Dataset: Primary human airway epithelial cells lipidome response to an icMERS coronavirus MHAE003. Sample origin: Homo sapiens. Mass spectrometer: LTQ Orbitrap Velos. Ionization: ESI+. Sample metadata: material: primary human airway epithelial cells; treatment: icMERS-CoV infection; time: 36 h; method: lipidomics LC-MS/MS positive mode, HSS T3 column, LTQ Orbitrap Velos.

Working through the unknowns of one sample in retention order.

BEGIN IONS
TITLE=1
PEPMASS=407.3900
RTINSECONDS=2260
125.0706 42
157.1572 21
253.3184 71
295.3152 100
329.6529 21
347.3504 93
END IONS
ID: The ion is C27H51O2+. This scan alone may not settle the call. Some main peaks are unassigned, so the spectrum may be mixed.

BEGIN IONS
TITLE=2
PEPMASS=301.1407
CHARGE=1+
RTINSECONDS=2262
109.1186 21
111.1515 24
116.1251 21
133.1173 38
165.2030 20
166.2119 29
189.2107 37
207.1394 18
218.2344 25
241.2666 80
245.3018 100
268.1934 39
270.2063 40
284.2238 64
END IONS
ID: Ion formula probably C16H22NaO4+. This ion alone may not settle the call.

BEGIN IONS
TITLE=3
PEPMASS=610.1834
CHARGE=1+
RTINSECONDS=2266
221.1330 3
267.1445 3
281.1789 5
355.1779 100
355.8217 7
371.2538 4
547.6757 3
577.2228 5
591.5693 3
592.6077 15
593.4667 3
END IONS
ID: Reads as siloxane background ion. This scan alone may not settle the call. (p = 0.93)

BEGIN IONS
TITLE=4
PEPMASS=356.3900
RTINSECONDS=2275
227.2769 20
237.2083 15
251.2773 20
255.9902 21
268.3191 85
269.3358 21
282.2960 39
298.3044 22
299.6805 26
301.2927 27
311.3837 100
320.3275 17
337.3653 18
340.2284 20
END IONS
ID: Ion formula probably C23H50NO+. This scan alone may not settle the call. Some main peaks are unassigned, so the spectrum may be mixed.

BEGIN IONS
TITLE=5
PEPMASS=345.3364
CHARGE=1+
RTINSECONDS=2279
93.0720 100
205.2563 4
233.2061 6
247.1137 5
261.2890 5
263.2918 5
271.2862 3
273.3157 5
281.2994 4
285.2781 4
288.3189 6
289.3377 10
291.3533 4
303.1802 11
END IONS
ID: Ion formula probably C21H45O3+. Some main peaks are unassigned, so the spectrum may be mixed.

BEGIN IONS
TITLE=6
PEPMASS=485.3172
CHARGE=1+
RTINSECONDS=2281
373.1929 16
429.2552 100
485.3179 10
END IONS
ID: Ion formula probably C30H46O3P+. (p = 0.64)

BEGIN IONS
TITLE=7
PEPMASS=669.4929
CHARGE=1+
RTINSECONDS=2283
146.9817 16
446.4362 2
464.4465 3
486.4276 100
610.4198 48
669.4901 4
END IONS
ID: A weak lead: SM 30:1;O2, C35H71N2O6P, [M+Na]+. (p = 0.54)

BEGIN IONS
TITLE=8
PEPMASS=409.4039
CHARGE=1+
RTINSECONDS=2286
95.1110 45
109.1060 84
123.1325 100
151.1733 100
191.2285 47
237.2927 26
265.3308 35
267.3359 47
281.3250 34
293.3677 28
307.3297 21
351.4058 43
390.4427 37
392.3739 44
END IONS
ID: The ion is C27H53O2+. This scan alone may not settle the call. Some main peaks are unassigned, so the spectrum may be mixed.

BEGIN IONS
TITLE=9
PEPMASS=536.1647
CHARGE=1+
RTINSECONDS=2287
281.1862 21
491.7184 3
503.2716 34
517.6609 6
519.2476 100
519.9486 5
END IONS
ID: Reads as siloxane background ion. This scan alone may not settle the call. (p = 0.93)

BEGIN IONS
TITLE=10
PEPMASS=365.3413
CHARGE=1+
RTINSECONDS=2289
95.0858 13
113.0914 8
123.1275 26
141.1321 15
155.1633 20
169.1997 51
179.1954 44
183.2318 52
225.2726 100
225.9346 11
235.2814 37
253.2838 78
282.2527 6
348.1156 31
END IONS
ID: The ion is C24H45O2+. This scan alone may not settle the call. Some main peaks are unassigned, so the spectrum may be mixed.

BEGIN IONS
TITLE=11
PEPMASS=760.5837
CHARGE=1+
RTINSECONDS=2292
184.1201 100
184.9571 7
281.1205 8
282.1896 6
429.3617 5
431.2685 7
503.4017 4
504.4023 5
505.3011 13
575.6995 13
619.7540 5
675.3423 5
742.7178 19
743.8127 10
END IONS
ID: Ion formula probably C42H83NO8P+. This scan alone may not settle the call. Some main peaks are unassigned, so the spectrum may be mixed.

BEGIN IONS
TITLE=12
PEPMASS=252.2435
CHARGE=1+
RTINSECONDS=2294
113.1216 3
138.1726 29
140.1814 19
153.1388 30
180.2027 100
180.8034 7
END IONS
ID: The ion is C15H30N3+. This scan alone may not settle the call. Some main peaks are unassigned, so the spectrum may be mixed.

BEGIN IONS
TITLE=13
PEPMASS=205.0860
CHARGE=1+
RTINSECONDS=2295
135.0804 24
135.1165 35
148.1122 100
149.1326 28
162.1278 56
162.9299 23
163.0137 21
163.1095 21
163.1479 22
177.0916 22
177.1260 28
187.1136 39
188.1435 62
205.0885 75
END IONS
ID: Ion formula probably C12H13O3+. This scan alone may not settle the call.

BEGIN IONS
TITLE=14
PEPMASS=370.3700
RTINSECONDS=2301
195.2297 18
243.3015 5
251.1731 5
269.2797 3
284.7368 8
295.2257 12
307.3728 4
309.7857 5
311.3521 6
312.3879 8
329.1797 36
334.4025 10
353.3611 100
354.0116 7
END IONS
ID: Ion formula probably C23H48NO2+. This scan alone may not settle the call. Some main peaks are unassigned, so the spectrum may be mixed.

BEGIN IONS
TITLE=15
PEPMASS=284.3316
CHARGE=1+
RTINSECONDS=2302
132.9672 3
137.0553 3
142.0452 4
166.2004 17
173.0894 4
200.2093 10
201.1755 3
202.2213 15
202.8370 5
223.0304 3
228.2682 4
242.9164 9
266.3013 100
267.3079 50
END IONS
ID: Ion formula probably C19H42N+. This scan alone may not settle the call. Some main peaks are unassigned, so the spectrum may be mixed.

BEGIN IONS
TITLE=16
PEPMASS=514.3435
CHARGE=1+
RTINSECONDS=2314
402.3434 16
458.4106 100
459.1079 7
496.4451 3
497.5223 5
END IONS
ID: Ion formula probably C31H49NO3P+. This ion alone may not settle the call. Some main peaks are unassigned, so the spectrum may be mixed.

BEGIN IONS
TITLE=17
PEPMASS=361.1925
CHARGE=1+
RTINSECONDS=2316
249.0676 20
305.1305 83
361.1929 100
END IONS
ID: Ion formula probably C21H30O3P+. (p = 0.63).
Ranked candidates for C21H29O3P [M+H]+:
- CC(C)(C)c1ccc(OP(C)(=O)Oc2ccc(C(C)(C)C)cc2)cc1 (0.19)
- CC(C)(C)c1ccccc1OP(C)(=O)Oc1ccccc1C(C)(C)C (in silico) (0.03)
- other (0.78)

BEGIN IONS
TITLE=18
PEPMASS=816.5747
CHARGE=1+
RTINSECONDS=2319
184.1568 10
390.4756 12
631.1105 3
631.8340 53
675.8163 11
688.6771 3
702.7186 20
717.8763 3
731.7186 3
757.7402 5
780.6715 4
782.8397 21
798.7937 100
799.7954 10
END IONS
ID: Ion formula probably C44H83NO10P+. This scan alone may not settle the call. Some main peaks are unassigned, so the spectrum may be mixed.

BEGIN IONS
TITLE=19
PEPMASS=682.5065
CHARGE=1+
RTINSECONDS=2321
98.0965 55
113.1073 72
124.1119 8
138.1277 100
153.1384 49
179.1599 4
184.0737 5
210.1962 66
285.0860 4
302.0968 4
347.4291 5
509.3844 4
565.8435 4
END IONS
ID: Fragments with one fitting formula: 138.1277 C9H16N+, 113.1073 C6H13N2+, 98.0965 C6H12N+.

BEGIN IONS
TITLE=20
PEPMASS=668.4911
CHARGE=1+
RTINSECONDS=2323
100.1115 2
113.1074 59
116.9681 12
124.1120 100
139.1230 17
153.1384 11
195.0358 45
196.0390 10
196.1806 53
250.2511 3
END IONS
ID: Fragments with one fitting formula: 139.1230 C8H15N2+, 124.1120 C8H14N+, 113.1074 C6H13N2+.

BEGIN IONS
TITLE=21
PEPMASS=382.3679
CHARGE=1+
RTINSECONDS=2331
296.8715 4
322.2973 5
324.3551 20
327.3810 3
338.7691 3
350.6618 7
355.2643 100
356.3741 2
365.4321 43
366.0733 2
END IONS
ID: The ion is C24H48NO2+. This scan alone may not settle the call. Some main peaks are unassigned, so the spectrum may be mixed.

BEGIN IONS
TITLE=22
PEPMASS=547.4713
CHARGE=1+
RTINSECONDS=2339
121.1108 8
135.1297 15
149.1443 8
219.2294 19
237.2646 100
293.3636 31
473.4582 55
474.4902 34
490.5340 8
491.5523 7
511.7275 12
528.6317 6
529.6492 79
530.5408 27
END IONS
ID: The ion is C35H63O4+. This scan alone may not settle the call.

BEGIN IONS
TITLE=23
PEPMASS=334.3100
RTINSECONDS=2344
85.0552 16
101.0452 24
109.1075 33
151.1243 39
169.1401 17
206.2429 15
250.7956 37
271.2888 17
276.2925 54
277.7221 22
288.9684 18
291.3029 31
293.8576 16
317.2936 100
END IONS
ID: Ion formula probably C22H40NO+. This scan alone may not settle the call. Some main peaks are unassigned, so the spectrum may be mixed.

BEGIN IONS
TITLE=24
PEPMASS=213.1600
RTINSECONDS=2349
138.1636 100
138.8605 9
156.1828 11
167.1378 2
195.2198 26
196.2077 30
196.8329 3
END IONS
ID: The ion is C11H21N2O2+. This scan alone may not settle the call. Some main peaks are unassigned, so the spectrum may be mixed.

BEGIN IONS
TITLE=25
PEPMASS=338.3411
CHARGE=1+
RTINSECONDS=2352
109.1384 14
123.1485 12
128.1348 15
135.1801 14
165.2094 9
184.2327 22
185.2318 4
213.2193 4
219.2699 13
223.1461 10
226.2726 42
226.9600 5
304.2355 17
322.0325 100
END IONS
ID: The ion is C22H44NO+. This scan alone may not settle the call. Some main peaks are unassigned, so the spectrum may be mixed.

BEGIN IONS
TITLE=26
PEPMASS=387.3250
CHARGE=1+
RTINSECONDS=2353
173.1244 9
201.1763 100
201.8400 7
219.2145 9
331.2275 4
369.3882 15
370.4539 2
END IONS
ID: The ion is C24H44NaO2+. This ion alone may not settle the call. Some main peaks are unassigned, so the spectrum may be mixed.

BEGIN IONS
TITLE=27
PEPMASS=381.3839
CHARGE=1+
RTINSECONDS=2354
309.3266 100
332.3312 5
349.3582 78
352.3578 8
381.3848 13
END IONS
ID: Ion formula probably C24H49N2O+. This scan alone may not settle the call. (p = 0.70)

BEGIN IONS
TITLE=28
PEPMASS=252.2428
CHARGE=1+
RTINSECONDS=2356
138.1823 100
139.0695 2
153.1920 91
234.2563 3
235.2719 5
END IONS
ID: The ion is C15H30N3+. This scan alone may not settle the call. Some main peaks are unassigned, so the spectrum may be mixed.

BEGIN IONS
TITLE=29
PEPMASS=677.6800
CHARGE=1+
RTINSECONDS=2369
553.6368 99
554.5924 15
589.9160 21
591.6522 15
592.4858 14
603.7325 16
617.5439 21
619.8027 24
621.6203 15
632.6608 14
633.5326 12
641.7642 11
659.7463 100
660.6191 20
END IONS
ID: Losses from the precursor: CH3NO to 632.6608, C4H8 to 621.6203.
